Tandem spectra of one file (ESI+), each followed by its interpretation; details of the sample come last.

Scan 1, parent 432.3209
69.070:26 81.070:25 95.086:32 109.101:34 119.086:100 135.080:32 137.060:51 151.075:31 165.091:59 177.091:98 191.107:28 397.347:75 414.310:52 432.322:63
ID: Precursor loses H2O to 414.310. By mass alone: 119.086 C9H11+, 109.101 C8H13+, 95.086 C7H11+, 81.070 C6H9+, 69.070 C5H9+. Retention time: 5.7 min.

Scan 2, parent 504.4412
69.070:27[C5H9+] 81.070:59[C6H9+] 93.070:31[C7H9+] 95.086:46[C7H11+] 107.086:47[C8H11+] 109.101:59[C8H13+] 119.086:23[C9H11+] 121.101:40 123.117:100[C9H15+] 133.101:22[C10H13+] 135.117:40[C10H15+] 147.117:27[C11H15+] 149.133:23[C11H17+] 161.133:17[C12H17+]
ID: C32H58NO3+; most likely C32H54O3 as [M+NH4]+. No structure assigned. (p = 0.81). Retention time: 5.7 min.

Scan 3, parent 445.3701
69.070:6[C5H9+] 81.070:5[C6H9+] 83.086:4[C6H11+] 89.060:3 95.086:6[C7H11+] 109.101:6[C8H13+] 121.101:3 149.096:100[C10H13O+] 150.100:11 151.075:7[C9H11O2+] 165.091:12[C10H13O2+] 205.122:3 317.247:3 318.251:11
ID: Ion formula probably C29H49O3+. This scan alone may not settle the call. (p = 0.75). Retention time: 5.7 min.
Possible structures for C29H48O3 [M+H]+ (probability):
- 0.12 Cc1c(C)c2c(c(C)c1O)CC(=O)C(C)(CCCC(C)CCCC(C)CCCC(C)C)O2
- 0.04 Cc1c(C)c2c(c(C)c1O)CCC(C)(CCCC(C)CCCC(C)CCCC1(C)CO1)O2 (in silico)
- 0.84 none of these

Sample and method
Species: Rattus norvegicus
Mass spectrometer: Q Exactive
Material: feces
Data set: ONR RatStudy
